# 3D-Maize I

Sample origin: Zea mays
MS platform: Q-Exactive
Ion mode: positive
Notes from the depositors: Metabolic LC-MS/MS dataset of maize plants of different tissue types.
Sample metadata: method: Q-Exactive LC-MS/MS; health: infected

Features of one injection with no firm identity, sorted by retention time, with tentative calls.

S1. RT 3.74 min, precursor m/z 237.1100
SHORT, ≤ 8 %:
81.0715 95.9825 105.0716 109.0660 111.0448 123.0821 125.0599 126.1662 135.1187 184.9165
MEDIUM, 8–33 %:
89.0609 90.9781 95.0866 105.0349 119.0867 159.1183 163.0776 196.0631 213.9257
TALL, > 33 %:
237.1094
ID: The ion is C11H18NaO4+. This ion alone may not settle the call.

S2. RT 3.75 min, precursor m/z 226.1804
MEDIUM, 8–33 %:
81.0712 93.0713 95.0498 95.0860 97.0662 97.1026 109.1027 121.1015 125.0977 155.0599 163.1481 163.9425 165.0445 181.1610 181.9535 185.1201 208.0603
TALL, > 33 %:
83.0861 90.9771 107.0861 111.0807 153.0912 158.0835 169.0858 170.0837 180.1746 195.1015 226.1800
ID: The ion is C13H24NO2+. A better scan would help confirm this.

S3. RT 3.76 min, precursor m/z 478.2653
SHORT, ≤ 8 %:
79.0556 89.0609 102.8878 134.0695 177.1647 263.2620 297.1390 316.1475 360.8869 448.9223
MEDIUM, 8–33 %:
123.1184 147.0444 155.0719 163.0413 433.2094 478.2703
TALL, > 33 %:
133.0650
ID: The ion is C22H40NO10+. A better scan would help confirm this.
Peak assignments: 89.0609 = C4H9O2+ | 133.0650 = C9H9O+ | 147.0444 = C9H7O2+ | 177.1647 = C13H21+ | 433.2094 = C20H33O10+ (C2H7N lost) | 478.2703 = precursor

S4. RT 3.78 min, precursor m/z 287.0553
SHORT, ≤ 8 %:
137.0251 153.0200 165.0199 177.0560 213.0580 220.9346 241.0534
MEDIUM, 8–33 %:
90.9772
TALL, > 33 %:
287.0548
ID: Likely inorganic or metal-containing ion.

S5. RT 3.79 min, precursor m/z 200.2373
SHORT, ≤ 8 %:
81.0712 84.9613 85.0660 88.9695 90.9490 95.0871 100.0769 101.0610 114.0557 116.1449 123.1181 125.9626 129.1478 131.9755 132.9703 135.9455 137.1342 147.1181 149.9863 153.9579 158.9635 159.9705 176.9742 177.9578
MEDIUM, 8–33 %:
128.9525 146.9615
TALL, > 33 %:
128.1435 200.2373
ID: Best ion formula, uncertain: C13H30N+.

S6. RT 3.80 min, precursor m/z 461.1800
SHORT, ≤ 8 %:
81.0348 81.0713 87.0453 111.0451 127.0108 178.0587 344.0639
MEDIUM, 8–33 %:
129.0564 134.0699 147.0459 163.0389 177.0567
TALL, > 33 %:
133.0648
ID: Best ion formula, uncertain: C24H29O9+. A better scan would help confirm this.
Peak assignments: 87.0453 = C4H7O2+ | 133.0648 = C9H9O+ | 163.0389 = C9H7O3+

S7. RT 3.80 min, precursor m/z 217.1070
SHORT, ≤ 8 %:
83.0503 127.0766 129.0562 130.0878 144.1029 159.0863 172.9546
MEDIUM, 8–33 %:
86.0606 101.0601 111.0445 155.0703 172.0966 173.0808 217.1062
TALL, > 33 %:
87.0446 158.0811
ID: Best ion formula, uncertain: C9H14N4NaO+. The call may need more than this one scan.
Peak assignments: 83.0503 = C5H7O+ (C4H7N4Na lost) | 86.0606 = C4H8NO+ (C5H6N3Na lost) | 158.0811 = C8H11N2Na+• | 173.0808 = C7H10N4Na+ (C2H4O lost) | 217.1062 = precursor
Chance of each structure for C9H14N4O [M+Na]+: 42% Azimexon, CC(C)(N1CC1C#N)N1CC1C(N)=O | 58% none of these

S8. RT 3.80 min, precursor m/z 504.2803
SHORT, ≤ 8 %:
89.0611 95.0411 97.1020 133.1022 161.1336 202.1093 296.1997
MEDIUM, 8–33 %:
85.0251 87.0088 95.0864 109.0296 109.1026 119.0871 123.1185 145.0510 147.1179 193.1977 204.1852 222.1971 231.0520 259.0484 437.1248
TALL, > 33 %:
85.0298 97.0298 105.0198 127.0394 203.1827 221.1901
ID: The ion is C24H42NO10+. A better scan would help confirm this.

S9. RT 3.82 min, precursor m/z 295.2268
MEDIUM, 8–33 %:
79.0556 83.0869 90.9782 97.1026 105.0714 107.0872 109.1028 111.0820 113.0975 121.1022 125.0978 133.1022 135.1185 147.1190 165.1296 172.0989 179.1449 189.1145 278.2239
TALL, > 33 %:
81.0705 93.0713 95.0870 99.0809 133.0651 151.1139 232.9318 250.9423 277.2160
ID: The ion is C18H31O3+. A better scan would help confirm this.

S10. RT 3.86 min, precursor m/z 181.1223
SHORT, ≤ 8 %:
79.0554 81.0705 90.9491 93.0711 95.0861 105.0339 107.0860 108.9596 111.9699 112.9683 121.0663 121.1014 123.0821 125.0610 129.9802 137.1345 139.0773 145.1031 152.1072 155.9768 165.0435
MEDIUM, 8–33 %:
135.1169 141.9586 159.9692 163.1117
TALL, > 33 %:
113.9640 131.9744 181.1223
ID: The ion is C11H17O2+. A better scan would help confirm this.

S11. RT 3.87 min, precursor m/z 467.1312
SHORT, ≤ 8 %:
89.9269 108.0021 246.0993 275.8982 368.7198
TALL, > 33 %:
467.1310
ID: The ion is C23H24NaO9+. This ion alone may not settle the call.

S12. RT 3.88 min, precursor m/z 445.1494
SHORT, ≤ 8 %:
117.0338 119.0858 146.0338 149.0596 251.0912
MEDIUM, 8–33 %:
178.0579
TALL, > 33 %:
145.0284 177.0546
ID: [M+H]+ of C23H24O9; best candidate, uncertain: Diferuloyl glycerol, COc1cc(C=CC(=O)OCC(O)COC(=O)C=Cc2ccc(O)c(OC)c2)ccc1O. Class: Cinnamic acids and derivatives.
Peak assignments: 117.0338 = C8H5O+ | 145.0284 = C9H5O2+ | 177.0546 = C10H9O3+ | 251.0912 = C13H15O5+ (C10H10O4 lost)
Chance of each structure for C23H24O9 [M+H]+: 61% Diferuloyl glycerol, COc1cc(C=CC(=O)OCC(O)COC(=O)C=Cc2ccc(O)c(OC)c2)ccc1O | 26% 1,2-diferuloyl-glycerol, COc1cc(C=CC(=O)OCC(CO)OC(=O)C=Cc2ccc(O)c(OC)c2)ccc1O | 13% none of these

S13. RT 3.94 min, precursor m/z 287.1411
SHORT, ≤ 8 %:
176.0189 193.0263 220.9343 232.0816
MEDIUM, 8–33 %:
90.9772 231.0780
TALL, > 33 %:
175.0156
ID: Best ion formula, uncertain: C14H24O4P+.
Peak assignments: 175.0156 = C6H8O4P+ (C8H16 lost) | 231.0780 = C10H16O4P+ (C4H8 lost)
Chance of each structure for C14H23O4P [M+H]+: 38% dibutyl phenyl phosphate, CCCCOP(=O)(OCCCC)Oc1ccccc1 | 62% none of these

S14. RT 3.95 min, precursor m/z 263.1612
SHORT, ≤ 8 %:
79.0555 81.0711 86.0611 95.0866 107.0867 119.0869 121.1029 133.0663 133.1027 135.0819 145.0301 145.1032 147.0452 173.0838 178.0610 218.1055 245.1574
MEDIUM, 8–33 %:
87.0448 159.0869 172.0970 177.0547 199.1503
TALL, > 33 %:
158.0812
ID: Best ion formula, uncertain: C11H23N2O5+. A better scan would help confirm this.
Peak assignments: 86.0611 = C4H8NO+ (C7H15NO4 lost) | 87.0448 = C4H7O2+ (C7H16N2O3 lost) | 107.0867 = C8H11+ (C3H12N2O5 lost) | 158.0812 = C7H12NO3+ (C4H11NO2 lost) | 172.0970 = C8H14NO3+ (C3H9NO2 lost)

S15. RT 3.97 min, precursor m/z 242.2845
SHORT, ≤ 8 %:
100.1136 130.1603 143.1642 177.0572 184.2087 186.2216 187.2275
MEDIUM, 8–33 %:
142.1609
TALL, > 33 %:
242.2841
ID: The ion is C16H36N+. A better scan would help confirm this.

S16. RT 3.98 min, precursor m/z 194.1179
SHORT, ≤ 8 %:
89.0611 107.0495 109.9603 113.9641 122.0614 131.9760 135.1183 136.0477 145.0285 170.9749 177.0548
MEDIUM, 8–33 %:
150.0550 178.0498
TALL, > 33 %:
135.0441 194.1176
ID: Ion C11H16NO2+, likely [M+H]+ of C11H15NO2; structure open.
Peak assignments: 107.0495 = C7H7O+ (C4H9NO lost) | 135.0441 = C8H7O2+ (C3H9N lost) | 150.0550 = C8H8NO2+ (C3H8 lost) | 194.1176 = precursor

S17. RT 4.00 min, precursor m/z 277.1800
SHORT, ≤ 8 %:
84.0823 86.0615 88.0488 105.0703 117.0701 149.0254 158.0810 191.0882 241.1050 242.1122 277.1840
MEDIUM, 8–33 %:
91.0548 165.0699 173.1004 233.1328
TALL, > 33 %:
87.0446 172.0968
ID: Best ion formula, uncertain: C17H25O3+. The call may need more than this one scan. Much of the strong signal is not assigned to this ion.

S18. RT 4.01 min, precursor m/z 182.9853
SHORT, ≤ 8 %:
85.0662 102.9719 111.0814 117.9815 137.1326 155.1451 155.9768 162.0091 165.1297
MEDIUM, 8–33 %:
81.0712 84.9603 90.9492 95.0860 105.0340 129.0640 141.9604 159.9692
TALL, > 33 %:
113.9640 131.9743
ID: Likely inorganic or metal-containing ion.

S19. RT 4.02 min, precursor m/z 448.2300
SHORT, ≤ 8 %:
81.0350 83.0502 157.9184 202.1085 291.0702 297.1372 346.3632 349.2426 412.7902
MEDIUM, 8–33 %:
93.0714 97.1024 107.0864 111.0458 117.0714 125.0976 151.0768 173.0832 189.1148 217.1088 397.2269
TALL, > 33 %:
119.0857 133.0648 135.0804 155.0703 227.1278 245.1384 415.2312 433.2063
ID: Fragments with one fitting formula: 119.0857 C9H11+, 107.0864 C8H11+.
